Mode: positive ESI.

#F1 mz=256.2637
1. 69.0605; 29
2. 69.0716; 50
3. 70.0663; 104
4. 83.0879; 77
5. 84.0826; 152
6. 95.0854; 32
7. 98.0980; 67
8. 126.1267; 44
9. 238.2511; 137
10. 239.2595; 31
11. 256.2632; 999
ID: Ion formula C16H34NO+; adduct and structure open. This scan alone may not settle the call. RT = 9.2 min

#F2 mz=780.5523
1. 86.0983; 29
2. 146.9823; 243 (C2H5NaO4P+)
3. 184.0740; 999
4. 185.0766; 58
5. 521.3112; 36
6. 575.5031; 91
7. 576.5058; 29
8. 597.4859; 196
9. 598.4853; 65
10. 721.4785; 186 (C39H71NaO8P+ loss of C3H9N)
11. 722.4810; 99
12. 777.5479; 247
13. 778.5497; 134
14. 780.5507; 392 (precursor)
ID: Best ion formula, uncertain: C42H80NNaO8P+. Likely class: Glycerophospholipids. RT = 11.2 min

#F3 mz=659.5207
1. 211.2065; 31 (C14H27O+)
2. 355.2831; 107 (C19H40NaO4+)
3. 356.2850; 39
4. 377.2685; 37
5. 409.3293; 47 (C23H46NaO4+)
6. 410.3337; 26
7. 431.3166; 46 (C25H44NaO4+)
8. 432.3237; 18
9. 549.4891; 125
10. 550.4899; 50
11. 571.4701; 71 (C35H64NaO4+ loss of C4H8O2)
12. 572.4807; 17
13. 656.4885; 14
14. 659.5224; 999 (precursor)
ID: Best ion formula, uncertain: C39H72NaO6+. RT = 10.9 min

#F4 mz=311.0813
1. 92.0508; 181 (C6H6N+ (*c1ccc(N)cc1))
2. 108.0455; 355 (C6H6NO+)
3. 127.0510; 36
4. 141.0541; 41
5. 154.0619; 108 (C6H8N3O2+ (*Nc1cc(OC)nc(OC)n1))
6. 155.0688; 73
7. 156.0118; 348 (C6H6NO2S+ (*S(=O)(=O)c1ccc(N)cc1))
8. 156.0774; 999 (C6H10N3O2+ (*Nc1cc(OC)nc(OC)n1))
9. 157.0801; 69
10. 173.0589; 70
11. 218.0239; 65 (C6H8N3O4S+ (*S(=O)(=O)Nc1cc(OC)nc(OC)n1))
12. 230.0811; 47
13. 245.1033; 109 (C12H13N4O2+ loss of H2O2S)
14. 311.0811; 160 (precursor)
ID: Likely Sulfadimethoxine, COc1cc(NS(=O)(=O)c2ccc(N)cc2)nc(OC)n1 (C12H14N4O4S, [M+H]+). RT = 4.4 min.
Chance of each structure for C12H14N4O4S [M+H]+: Sulfadimethoxine, COc1cc(NS(=O)(=O)c2ccc(N)cc2)nc(OC)n1: 79% | sulphamoprine, COc1cc(OC)nc(NS(=O)(=O)c2ccc(N)cc2)n1: 9% | Sulfadoxine, COc1ncnc(NS(=O)(=O)c2ccc(N)cc2)c1OC: 5% | none of these: 7%

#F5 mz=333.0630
1. 105.0351; 288
2. 149.0608; 999 (C9H9O2+)
3. 150.0657; 125
ID: Likely Sulfadimethoxine, COc1cc(NS(=O)(=O)c2ccc(N)cc2)nc(OC)n1 (C12H14N4O4S, [M+Na]+). Another ion of the same compound would help confirm this. RT = 4.4 min

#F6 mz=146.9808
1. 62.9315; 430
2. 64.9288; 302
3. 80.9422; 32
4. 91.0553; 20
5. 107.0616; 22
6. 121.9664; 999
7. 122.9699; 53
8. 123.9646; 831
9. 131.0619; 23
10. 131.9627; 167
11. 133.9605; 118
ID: Likely inorganic or metal-containing ion. RT = 13.1 min

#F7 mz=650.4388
1. 125.0018; 51
2. 184.0743; 999 (C5H15NO4P+)
3. 185.0796; 41
4. 337.1050; 477 (C13H22O8P+)
5. 338.1071; 74
6. 650.4430; 103 (precursor)
ID: Ion formula C33H65NO9P+; adduct and structure open. Likely class: Glycerophospholipids. This scan alone may not settle the call. RT = 8.0 min

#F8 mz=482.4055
1. 89.0612; 636
2. 133.0866; 999
3. 177.1139; 306
4. 283.1758; 467 (C12H27O7+)
5. 319.1958; 167
6. 337.2110; 296
7. 480.5111; 160
8. 480.5527; 302
ID: Likely formula C25H52O7 ([M+NH4]+, ion C25H56NO7+). This scan alone may not settle the call. RT = 8.2 min.
Chance of each structure for C25H52O7 [M+NH4]+: CCCCCCCCCCCCCOCCOCCOCCOCCOCCOCCO: 9% | CCCCCCCCCCCC(C)OCCOCCOCCOCCOCCOCCO (in silico): 5% | none of these: 86%

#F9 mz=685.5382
1. 383.3191; 47 (C23H43O4+)
2. 384.3253; 27
3. 386.3388; 35
4. 405.3026; 39 (C25H41O4+)
5. 407.3149; 47
6. 408.3135; 24
7. 429.2947; 25
8. 430.2979; 16
9. 575.4999; 64 (C35H68NaO4+)
10. 576.5150; 26 (C37H68O4+•)
11. 597.4837; 35
12. 598.4948; 20
13. 683.4307; 36
14. 685.5388; 999 (precursor)
ID: Best ion formula, uncertain: C41H74NaO6+. The call may need more than this one scan. RT = 11.1 min

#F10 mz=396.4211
1. 144.1383; 165 (C8H18NO+)
2. 145.1437; 18
3. 396.4207; 999 (precursor)
ID: Ion formula C26H54NO+; adduct and structure open. RT = 10.9 min.
Chance of each structure for C26H53NO [M+H]+: N-octadecyloctanamide, CCCCCCCCCCCCCCCCCCNC(=O)CCCCCCC: 13% | CCCCCCCCCCCCCCCCCCNC(=O)C(CCC)CCC (in silico): 4% | none of these: 83%

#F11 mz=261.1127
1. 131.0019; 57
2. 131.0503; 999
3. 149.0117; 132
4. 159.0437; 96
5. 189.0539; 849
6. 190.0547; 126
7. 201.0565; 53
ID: Best ion formula, uncertain: C15H17O4+. This scan alone may not settle the call. RT = 5.8 min

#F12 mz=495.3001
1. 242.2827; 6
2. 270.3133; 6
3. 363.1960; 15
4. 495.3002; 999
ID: Ion formula C29H45NaO3P+; adduct and structure open. Another ion of the same compound would help confirm this. RT = 9.8 min

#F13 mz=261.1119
1. 103.0557; 52
2. 131.0497; 833 (C9H7O+)
3. 132.0545; 62
4. 159.0447; 134 (C10H7O2+)
5. 161.0648; 54
6. 189.0554; 999 (C11H9O3+ loss of C4H8O)
7. 190.0638; 63
ID: [M+H]+ of C15H16O4; a weak lead is Isomeranzin, COc1ccc2ccc(=O)oc2c1CC(=O)C(C)C or something close to it. RT = 13.9 min.
Chance of each structure: Meranzin, COc1ccc2ccc(=O)oc2c1CC(O)C(C)(C)O as [M+H-H2O]+: 13% | Isomeranzin, COc1ccc2ccc(=O)oc2c1CC(=O)C(C)C as [M+H]+: 9% | Meranzin, COc1ccc2ccc(=O)oc2c1CC1OC1(C)C as [M+H]+: 8% | none of these: 70%

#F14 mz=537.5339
1. 281.2952; 187 (C18H37N2+)
2. 282.2795; 999 (C18H36NO+)
3. 283.2827; 250
4. 299.3066; 256 (C18H39N2O+)
5. 300.3106; 43
6. 535.3245; 28
7. 537.5320; 40 (precursor)
ID: [M+H]+ of C34H68N2O2; a weak lead is N-[2-(hexadecanoylamino)ethyl]hexadecanamide, CCCCCCCCCCCCCCCC(=O)NCCNC(=O)CCCCCCCCCCCCCCC or something close to it. Likely class: Fatty Acyls. RT = 12.0 min.
Chance of each structure for C34H68N2O2 [M+H]+: N-[2-(hexadecanoylamino)ethyl]hexadecanamide, CCCCCCCCCCCCCCCC(=O)NCCNC(=O)CCCCCCCCCCCCCCC: 68% | none of these: 32%

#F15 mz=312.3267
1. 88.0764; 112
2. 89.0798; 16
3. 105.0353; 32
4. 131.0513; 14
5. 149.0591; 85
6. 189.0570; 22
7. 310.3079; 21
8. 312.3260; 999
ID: Ion formula C20H42NO+; adduct and structure open. This scan alone may not settle the call. RT = 9.4 min

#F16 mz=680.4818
1. 365.1367; 78
2. 439.2054; 130 (C26H32O4P+)
3. 495.2652; 865 (C30H40O4P+)
4. 496.2695; 264
5. 497.2729; 36
6. 551.3296; 999 (C34H48O4P+)
7. 552.3304; 301
8. 553.3317; 68
9. 607.3900; 898 (C38H56O4P+ loss of C4H11N)
10. 608.3952; 365
11. 609.3990; 70
12. 663.4534; 721 (C42H64O4P+ loss of NH3)
13. 664.4573; 387
14. 665.4539; 69
ID: Likely Tris(2,4-di-tert-butylphenyl)phosphate, CC(C)(C)c1ccc(OP(=O)(Oc2ccc(C(C)(C)C)cc2C(C)(C)C)Oc2ccc(C(C)(C)C)cc2C(C)(C)C)c(C(C)(C)C)c1 (C42H63O4P, [M+NH4]+). RT = 11.8 min.
Chance of each structure for C42H63O4P [M+NH4]+: Tris(2,4-di-tert-butylphenyl)phosphate, CC(C)(C)c1ccc(OP(=O)(Oc2ccc(C(C)(C)C)cc2C(C)(C)C)Oc2ccc(C(C)(C)C)cc2C(C)(C)C)c(C(C)(C)C)c1: 80% | none of these: 20%

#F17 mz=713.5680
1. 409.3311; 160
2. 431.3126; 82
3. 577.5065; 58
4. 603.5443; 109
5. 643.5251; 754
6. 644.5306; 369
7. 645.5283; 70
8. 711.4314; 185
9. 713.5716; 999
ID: Formula candidates: C40H77N2O8+ (score 0.18, explains 87%). RT = 12.7 min

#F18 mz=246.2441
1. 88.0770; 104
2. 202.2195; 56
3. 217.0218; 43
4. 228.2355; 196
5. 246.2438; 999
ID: Best ion formula, uncertain: C14H32NO2+. RT = 5.0 min

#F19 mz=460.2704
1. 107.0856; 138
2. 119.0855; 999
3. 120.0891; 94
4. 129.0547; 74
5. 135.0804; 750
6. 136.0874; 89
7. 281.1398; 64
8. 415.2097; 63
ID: Fragments with one fitting formula: 119.0855 C9H11+, 107.0856 C8H11+. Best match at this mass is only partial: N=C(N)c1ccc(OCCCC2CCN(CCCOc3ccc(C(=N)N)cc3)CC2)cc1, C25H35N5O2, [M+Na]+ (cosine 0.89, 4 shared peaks). RT = 6.3 min

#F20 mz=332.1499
1. 105.0338; 164 (C7H5O+)
2. 106.0368; 35
3. 135.0446; 44 (C8H7O2+)
4. 149.0604; 999 (C9H9O2+)
5. 150.0618; 72
6. 288.1612; 107 (C17H22NO3+ loss of CO2)
ID: Likely Diethylene glycol dibenzoate, O=C(OCCOCCOC(=O)c1ccccc1)c1ccccc1 or a close isomer (C18H18O5, [M+NH4]+). RT = 6.0 min.
Chance of each structure for C18H18O5 [M+NH4]+: Diethylene glycol dibenzoate, O=C(OCCOCCOC(=O)c1ccccc1)c1ccccc1: 48% | none of these: 52%

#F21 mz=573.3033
1. 155.0128; 142
2. 239.2375; 76 (C16H31O+)
3. 261.0394; 59
4. 313.2751; 999 (C19H37O3+)
5. 314.2779; 280
6. 315.2796; 63
7. 337.1049; 57
ID: Likely the lipid LPI 16:0 (C25H49O12P, [M+H]+). RT = 6.8 min

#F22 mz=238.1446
1. 108.0819; 31
2. 109.0655; 111 (C7H9O+)
3. 119.0850; 36
4. 121.0868; 22
5. 136.1136; 253
6. 137.0992; 48
7. 148.0755; 146 (C9H10NO+ loss of C4H10O2)
8. 149.0847; 25
9. 150.1293; 34
10. 178.1235; 999 (C11H16NO+ loss of C2H4O2)
11. 179.1270; 102
12. 238.1451; 114 (precursor)
ID: Likely formula C13H19NO3 ([M+H]+, ion C13H20NO3+). RT = 5.4 min

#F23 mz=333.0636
1. 105.0356; 231
2. 149.0603; 999 (C9H9O2+)
3. 150.0637; 113
4. 333.0620; 437 (precursor)
ID: Likely Sulfadimethoxine, COc1cc(NS(=O)(=O)c2ccc(N)cc2)nc(OC)n1 (C12H14N4O4S, [M+Na]+). Another ion of the same compound would help confirm this. RT = 4.4 min

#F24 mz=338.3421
1. 83.0865; 436 (C6H11+)
2. 95.0873; 374
3. 97.1024; 578 (C7H13+)
4. 100.0775; 477
5. 107.0868; 445 (C8H11+)
6. 109.1016; 393 (C8H13+)
7. 114.0924; 508 (C6H12NO+)
8. 121.1019; 527 (C9H13+)
9. 125.0972; 377 (C8H13O+)
10. 135.1171; 999 (C10H15+)
11. 149.1320; 571 (C11H17+)
12. 303.3056; 471 (C22H39+ loss of H2O + NH3)
13. 321.3136; 522
14. 338.3427; 945 (precursor)
ID: Tentatively the lipid FA 22:1 amide (C22H43NO, [M+H]+). RT = 9.7 min

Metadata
Source given for the study: food metagenome
MS platform: maXis
Study design: Untargeted LC-MS/MS metabolomics of a plate of diverse complex food samples from the Global FoodOmics project. Each run is a different food item extracted with ethanol; no treatment comparison is designed.
Preparation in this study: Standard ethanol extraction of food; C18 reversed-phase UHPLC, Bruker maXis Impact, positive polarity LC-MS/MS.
Material: food
Food item: Salted Plantain Chips
Extract: ethanol
Method: C18 RP-UHPLC, positive polarity, maXis Impact
Title: GFOP - Food - Plate9 complex
